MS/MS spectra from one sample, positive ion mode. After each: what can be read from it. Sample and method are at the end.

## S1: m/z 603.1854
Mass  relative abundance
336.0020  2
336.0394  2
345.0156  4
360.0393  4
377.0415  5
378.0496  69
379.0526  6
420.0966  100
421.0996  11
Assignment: Tentative composition C28H34NaO13+. The selected precursor is its M+2 isotope peak. Estimated probability 0.57. Elutes at 3.2 min.

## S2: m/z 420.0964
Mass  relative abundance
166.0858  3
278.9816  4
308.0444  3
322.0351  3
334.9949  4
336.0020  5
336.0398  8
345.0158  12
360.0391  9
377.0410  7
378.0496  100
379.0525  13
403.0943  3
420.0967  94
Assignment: Reads as iron adduct ion (FeC18H24N2O6+). Estimated probability 0.83. Elutes at 3.2 min.

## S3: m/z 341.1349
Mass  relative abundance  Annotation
201.0882  34  C11H14NaO2+
217.0102  21  C9H6NaO5+
227.0788  4
237.0904  5  C16H13O2+
250.1069  6
265.0853  15
291.0654  3
294.1106  3
297.1108  7
301.0324  3
301.0701  3
322.1035  3
323.0927  5
341.1341  100  C18H22NaO5+ precursor
Assignment: Tentative composition C18H22NaO5+. Estimated probability 0.81. Elutes at 3.3 min.

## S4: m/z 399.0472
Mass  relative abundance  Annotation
263.0576  1
299.0995  2  C14H16N2NaO4+
303.0282  2  C12H13Cl2N2O3+
339.0263  40  C13H14Cl2N2NaO3+
340.0296  4
399.0472  100  C15H18Cl2N2NaO5+ precursor
Assignment: Likely formula C15H18Cl2N2O5 ([M+Na]+, ion C15H18Cl2N2NaO5+). This ion alone may not settle the call. Estimated probability 0.76. Elutes at 3.3 min.

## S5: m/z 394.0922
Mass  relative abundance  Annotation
120.0805  2
130.0648  6  C9H8N+
148.0753  4
172.0751  2
178.0413  6  C10H9ClN+
220.0518  2
221.0474  3
257.0237  18  C11H11Cl2N2O+
258.0050  3
263.0576  13  C13H12ClN2O2+
281.0235  3
299.0340  100  C13H13Cl2N2O2+
300.0371  9
359.0547  2
Assignment: Likely formula C15H18Cl2N2O5 ([M+NH4]+, ion C15H22Cl2N3O5+). Estimated probability 0.82. Elutes at 3.3 min.
Structure candidates for C15H18Cl2N2O5 [M+NH4]+, most likely first: CC(=O)Nc1ccc(C(O)C(COC(C)=O)NC(=O)C(Cl)Cl)cc1 (in silico): 0.20; something else: 0.80

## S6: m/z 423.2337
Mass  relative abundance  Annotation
123.0438  2
258.0644  7
276.0732  2
300.0359  2
301.0311  6
361.1974  5  C19H30NaO5+
387.2131  46
388.2169  6
405.1327  4
405.1858  26
405.2250  25  C21H34NaO6+
406.1896  4
406.2288  4
423.2345  100  C21H36NaO7+ precursor
Assignment: Tentative composition C21H36NaO7+. Estimated probability 0.51. Elutes at 3.3 min.

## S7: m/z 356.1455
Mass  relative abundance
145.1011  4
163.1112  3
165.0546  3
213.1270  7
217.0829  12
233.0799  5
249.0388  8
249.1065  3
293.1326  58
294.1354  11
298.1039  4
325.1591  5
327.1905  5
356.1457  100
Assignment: Ion formula C18H23NNaO5+; adduct and structure open. This ion alone may not settle the call. Elutes at 3.3 min.

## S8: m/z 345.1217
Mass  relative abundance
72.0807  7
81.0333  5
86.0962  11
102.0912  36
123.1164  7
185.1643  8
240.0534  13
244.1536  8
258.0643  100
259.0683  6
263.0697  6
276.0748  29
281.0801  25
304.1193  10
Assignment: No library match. No confident formula. By mass alone: 123.1164 C9H15+, 102.0912 C5H12NO+, 86.0962 C5H12N+, 81.0333 C5H5O+, 72.0807 C4H10N+. Elutes at 3.3 min.

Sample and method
Source: Alternaria
Instrument: Q Exactive
Study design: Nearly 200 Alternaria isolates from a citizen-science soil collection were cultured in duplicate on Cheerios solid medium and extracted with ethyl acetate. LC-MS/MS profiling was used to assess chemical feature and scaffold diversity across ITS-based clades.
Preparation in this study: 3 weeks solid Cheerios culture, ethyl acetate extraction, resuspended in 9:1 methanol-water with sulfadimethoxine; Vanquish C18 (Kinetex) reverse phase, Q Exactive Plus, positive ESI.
Material: fungal culture extract
Extract: ethyl acetate
Method: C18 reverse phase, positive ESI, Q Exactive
Time: 3 weeks
Study: Chemical and Genetic Fungal Diversity
